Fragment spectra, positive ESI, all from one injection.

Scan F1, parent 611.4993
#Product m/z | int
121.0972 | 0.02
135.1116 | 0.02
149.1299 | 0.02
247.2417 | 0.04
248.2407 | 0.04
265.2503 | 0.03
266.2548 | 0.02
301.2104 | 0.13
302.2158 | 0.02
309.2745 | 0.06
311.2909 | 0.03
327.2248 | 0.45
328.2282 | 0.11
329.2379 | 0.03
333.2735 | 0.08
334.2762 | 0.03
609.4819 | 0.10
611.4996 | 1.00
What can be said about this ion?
Ion C38H68NaO4+, likely [M+Na]+ of C38H68O4; structure open. Retention time: 711 s.

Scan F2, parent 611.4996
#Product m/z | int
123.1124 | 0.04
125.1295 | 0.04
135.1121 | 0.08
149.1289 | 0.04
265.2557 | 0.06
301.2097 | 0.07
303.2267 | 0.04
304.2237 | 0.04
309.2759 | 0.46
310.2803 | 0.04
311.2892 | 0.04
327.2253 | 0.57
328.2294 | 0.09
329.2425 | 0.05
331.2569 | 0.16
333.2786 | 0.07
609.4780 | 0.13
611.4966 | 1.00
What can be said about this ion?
Ion formula probably C38H68NaO4+. This scan alone may not settle the call. Retention time: 744 s.

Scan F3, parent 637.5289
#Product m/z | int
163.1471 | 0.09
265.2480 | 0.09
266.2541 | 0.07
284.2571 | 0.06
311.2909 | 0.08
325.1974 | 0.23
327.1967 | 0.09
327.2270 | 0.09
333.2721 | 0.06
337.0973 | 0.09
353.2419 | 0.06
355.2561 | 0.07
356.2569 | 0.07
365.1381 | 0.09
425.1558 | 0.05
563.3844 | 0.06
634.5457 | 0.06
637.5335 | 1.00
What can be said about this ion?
Low-mass fragments fit 163.1471 C12H19+. Formula: undetermined. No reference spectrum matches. Retention time: 733 s.

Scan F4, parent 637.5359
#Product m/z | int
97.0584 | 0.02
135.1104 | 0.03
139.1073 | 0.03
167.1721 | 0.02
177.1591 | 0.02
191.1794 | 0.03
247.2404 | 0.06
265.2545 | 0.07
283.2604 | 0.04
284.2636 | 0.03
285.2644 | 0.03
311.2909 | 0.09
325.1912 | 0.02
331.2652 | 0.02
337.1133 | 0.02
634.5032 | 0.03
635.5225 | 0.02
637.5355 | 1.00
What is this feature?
Ion formula C37H74NaO6+; adduct and structure open. Another ion of the same compound would help confirm this. Retention time: 702 s.

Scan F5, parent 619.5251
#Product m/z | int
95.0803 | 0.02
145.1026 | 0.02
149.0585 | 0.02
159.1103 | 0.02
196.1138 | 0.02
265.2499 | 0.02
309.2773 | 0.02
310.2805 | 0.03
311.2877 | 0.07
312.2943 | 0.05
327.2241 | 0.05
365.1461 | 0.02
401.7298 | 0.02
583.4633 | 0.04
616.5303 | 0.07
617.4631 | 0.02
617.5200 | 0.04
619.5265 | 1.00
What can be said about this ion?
Ion formula probably C39H71O5+. This scan alone may not settle the call. Retention time: 717 s.

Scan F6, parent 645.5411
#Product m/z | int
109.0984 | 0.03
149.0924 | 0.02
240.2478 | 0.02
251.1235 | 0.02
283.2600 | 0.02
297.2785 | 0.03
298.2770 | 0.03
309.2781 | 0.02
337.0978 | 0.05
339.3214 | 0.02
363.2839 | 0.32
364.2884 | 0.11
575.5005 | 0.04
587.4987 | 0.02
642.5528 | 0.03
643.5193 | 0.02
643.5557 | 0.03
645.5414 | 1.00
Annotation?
Ion formula C39H74NaO5+; adduct and structure open. Another ion of the same compound would help confirm this. Retention time: 763 s.

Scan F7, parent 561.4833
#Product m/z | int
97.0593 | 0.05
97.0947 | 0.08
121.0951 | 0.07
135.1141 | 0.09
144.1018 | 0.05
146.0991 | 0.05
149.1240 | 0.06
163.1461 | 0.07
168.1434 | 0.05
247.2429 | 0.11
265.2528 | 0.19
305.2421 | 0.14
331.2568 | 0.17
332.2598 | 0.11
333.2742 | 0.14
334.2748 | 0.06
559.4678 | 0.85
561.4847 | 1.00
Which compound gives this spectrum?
Ion formula probably C34H66NaO4+. Another ion of the same compound would help confirm this. Retention time: 713 s.

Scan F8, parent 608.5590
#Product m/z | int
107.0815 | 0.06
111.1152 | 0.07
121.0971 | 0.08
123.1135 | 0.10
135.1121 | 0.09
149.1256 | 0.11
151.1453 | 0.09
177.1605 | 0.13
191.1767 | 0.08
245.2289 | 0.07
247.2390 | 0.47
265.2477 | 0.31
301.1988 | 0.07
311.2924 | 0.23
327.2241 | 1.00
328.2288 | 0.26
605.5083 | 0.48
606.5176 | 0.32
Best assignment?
Ion formula probably C38H74NO4+. This scan alone may not settle the call. Some main peaks are unassigned, so the spectrum may be mixed. Retention time: 702 s.

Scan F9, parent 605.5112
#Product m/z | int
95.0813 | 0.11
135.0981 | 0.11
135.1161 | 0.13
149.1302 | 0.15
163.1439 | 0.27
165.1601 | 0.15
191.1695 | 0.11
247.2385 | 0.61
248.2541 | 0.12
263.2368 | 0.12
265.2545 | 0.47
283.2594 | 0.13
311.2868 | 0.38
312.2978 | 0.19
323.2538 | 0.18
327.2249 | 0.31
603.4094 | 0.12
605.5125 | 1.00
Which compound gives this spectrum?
Ion formula C38H69O5+; adduct and structure open. Some main peaks are unassigned, so the spectrum may be mixed. Retention time: 695 s.

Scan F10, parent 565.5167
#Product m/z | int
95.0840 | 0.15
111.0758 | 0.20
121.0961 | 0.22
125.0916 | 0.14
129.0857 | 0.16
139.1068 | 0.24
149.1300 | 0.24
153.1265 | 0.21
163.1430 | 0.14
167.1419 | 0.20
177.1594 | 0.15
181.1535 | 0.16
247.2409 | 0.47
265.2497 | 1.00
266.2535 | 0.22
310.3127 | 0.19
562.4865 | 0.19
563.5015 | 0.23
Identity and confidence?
Ion formula C36H69O4+; adduct and structure open. Some main peaks are unassigned, so the spectrum may be mixed. Retention time: 723 s.

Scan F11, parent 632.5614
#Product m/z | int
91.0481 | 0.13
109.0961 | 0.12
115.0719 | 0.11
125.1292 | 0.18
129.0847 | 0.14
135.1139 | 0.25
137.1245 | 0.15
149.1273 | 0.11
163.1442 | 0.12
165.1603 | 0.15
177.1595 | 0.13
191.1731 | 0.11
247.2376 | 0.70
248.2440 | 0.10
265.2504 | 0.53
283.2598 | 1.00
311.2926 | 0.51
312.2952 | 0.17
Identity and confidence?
Low-mass fragments fit 149.1273 C6H17N2O2+. Formula: undetermined. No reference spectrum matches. Retention time: 738 s.

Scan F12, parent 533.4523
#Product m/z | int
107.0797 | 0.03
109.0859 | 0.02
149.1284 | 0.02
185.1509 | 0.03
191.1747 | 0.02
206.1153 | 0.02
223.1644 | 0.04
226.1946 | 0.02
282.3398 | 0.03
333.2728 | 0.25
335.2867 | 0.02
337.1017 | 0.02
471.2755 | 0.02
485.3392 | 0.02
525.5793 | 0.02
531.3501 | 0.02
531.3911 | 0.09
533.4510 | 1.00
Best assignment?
Ion formula C32H62NaO4+; adduct and structure open. Another ion of the same compound would help confirm this. Retention time: 699 s.

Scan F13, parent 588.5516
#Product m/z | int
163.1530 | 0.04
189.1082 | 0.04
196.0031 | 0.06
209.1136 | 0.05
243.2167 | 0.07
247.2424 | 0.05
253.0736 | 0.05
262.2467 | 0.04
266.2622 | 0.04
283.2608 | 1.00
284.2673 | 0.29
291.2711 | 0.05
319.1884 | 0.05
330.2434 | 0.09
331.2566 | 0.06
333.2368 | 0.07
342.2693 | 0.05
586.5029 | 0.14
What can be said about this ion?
Ion formula probably C35H74NO5+. This scan alone may not settle the call. Retention time: 756 s.

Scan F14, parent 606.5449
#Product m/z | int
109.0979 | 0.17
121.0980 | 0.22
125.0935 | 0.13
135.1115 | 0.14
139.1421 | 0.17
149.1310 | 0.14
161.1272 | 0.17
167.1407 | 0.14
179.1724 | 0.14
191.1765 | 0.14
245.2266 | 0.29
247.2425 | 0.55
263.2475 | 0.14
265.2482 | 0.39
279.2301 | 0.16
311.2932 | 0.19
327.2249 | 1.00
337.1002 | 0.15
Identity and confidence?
Ion formula probably C38H72NO4+. Some main peaks are unassigned, so the spectrum may be mixed. Retention time: 742 s.

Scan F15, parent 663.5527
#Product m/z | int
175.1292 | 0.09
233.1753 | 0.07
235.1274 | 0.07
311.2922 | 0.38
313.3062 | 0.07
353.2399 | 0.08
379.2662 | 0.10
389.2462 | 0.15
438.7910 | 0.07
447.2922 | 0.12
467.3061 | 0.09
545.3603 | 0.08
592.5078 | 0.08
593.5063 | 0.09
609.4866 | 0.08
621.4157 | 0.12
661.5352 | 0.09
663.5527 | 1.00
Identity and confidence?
Ion formula probably C41H75O6+. Retention time: 734 s.

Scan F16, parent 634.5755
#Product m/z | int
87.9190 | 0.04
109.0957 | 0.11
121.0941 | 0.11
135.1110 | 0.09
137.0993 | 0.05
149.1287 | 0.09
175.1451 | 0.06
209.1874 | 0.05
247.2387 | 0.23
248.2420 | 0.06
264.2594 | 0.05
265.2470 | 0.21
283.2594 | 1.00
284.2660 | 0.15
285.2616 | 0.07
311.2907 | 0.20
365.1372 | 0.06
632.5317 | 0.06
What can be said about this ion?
Ion formula probably C40H76NO4+. Some main peaks are unassigned, so the spectrum may be mixed. Retention time: 726 s.

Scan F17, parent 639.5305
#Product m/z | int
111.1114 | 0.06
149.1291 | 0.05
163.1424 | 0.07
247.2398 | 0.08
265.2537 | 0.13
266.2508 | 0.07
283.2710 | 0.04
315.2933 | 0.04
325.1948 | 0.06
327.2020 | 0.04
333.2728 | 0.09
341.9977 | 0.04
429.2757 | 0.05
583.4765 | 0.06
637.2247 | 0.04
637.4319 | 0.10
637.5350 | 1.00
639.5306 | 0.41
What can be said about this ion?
Ion formula probably C40H72NaO4+. This scan alone may not settle the call. Retention time: 724 s.

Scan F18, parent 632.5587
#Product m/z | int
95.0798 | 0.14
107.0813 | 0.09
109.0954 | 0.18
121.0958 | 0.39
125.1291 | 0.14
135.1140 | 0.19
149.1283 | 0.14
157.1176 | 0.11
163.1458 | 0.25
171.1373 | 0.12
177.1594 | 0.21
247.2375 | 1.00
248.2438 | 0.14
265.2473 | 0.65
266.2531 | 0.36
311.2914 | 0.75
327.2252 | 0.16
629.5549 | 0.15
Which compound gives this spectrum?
Low-mass fragments fit 149.1283 C6H17N2O2+, 107.0813 C3H11N2O2+. Formula: undetermined. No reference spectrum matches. Retention time: 759 s.

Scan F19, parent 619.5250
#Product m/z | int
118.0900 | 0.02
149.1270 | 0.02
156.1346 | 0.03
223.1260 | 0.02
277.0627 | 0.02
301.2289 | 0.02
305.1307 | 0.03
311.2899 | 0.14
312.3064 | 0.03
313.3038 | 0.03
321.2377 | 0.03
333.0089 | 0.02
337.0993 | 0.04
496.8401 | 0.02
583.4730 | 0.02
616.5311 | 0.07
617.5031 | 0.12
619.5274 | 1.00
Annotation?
Ion formula probably C39H71O5+. This scan alone may not settle the call. Retention time: 748 s.

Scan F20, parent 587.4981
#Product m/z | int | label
121.0941 | 0.08 | 
147.1133 | 0.06 | 
216.9183 | 0.05 | 
243.1729 | 0.06 | C17H23O+
247.2374 | 0.07 | 
279.2743 | 0.07 | 
283.2615 | 1.00 | C18H35O2+
284.2617 | 0.28 | 
285.2686 | 0.05 | 
301.2029 | 0.06 | 
305.2499 | 0.09 | 
308.3014 | 0.06 | 
317.1829 | 0.05 | 
329.3015 | 0.06 | 
333.2263 | 0.05 | 
333.2673 | 0.06 | 
585.4812 | 0.06 | 
587.4967 | 0.30 | C36H68NaO4+ (precursor)
Annotation?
Ion formula probably C36H68NaO4+. (p = 0.61). Retention time: 755 s.

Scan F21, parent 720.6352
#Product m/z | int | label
139.0969 | 0.09 | 
157.1201 | 0.08 | 
159.0812 | 0.07 | 
177.1102 | 0.07 | 
183.1017 | 0.08 | C10H15O3+
187.1459 | 0.08 | 
195.1162 | 0.10 | C15H15+
219.2032 | 0.09 | 
227.1795 | 0.08 | C17H23+
283.2613 | 1.00 | C18H35O2+
284.2619 | 0.29 | 
291.2326 | 0.07 | 
308.2651 | 0.09 | 
309.2712 | 0.16 | 
377.2991 | 0.07 | 
411.2802 | 0.08 | 
437.3197 | 0.10 | 
717.5928 | 0.08 | 
What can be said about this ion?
Tentatively CCCCCCCCCCCCCCCC(=O)OCCOCCOCCOCCOCCOCCOCCCCCCCCCCCCC or a related isomer (C41H82O8, [M+NH4]+). This scan alone may not settle the call. (p = 0.54). Retention time: 694 s.
Structure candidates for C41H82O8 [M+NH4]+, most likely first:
- 0.54 CCCCCCCCCCCCCCCC(=O)OCCOCCOCCOCCOCCOCCOCCCCCCCCCCCCC
- 0.46 something else

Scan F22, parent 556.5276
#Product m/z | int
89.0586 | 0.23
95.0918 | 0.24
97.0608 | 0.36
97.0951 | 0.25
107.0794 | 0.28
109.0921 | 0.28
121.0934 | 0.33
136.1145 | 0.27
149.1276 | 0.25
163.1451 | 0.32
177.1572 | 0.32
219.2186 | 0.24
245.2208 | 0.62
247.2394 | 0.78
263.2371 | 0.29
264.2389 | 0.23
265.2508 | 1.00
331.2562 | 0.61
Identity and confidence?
Ion C34H70NO4+, likely [M+NH4]+ of C34H66O4; structure open. Some main peaks are unassigned, so the spectrum may be mixed. Retention time: 709 s.

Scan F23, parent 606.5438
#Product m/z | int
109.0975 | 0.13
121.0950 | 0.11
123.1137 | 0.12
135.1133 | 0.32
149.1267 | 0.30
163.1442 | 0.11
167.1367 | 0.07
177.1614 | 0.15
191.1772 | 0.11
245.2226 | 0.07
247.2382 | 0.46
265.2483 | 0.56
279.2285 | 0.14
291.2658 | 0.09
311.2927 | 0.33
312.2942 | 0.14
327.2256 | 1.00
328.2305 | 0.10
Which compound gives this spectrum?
Ion C38H72NO4+, likely [M+NH4]+ of C38H68O4; structure open. Some main peaks are unassigned, so the spectrum may be mixed. Retention time: 704 s.

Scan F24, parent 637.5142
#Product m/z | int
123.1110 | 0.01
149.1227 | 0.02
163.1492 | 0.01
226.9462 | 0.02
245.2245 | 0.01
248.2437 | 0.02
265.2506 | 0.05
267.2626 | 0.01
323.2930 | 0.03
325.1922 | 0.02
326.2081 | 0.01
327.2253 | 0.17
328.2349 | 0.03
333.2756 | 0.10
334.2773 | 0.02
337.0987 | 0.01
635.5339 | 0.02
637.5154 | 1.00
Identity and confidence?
Ion formula probably C40H70NaO4+. This scan alone may not settle the call. Retention time: 760 s.

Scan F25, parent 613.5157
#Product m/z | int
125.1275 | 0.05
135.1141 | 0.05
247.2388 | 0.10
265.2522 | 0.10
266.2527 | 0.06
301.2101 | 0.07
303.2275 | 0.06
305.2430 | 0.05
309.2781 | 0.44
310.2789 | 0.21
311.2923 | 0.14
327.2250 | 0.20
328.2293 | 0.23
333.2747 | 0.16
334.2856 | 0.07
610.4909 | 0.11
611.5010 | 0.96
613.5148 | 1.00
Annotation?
Ion formula probably C40H69O4+. Retention time: 703 s.

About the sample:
Sample origin: Homo sapiens
Mass spectrometer: maXis
Study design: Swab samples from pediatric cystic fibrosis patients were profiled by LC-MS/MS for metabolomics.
Clinical group: pediatric cystic fibrosis
Method: maXis LC-MS/MS
Project: Pediatric CF samples
Repository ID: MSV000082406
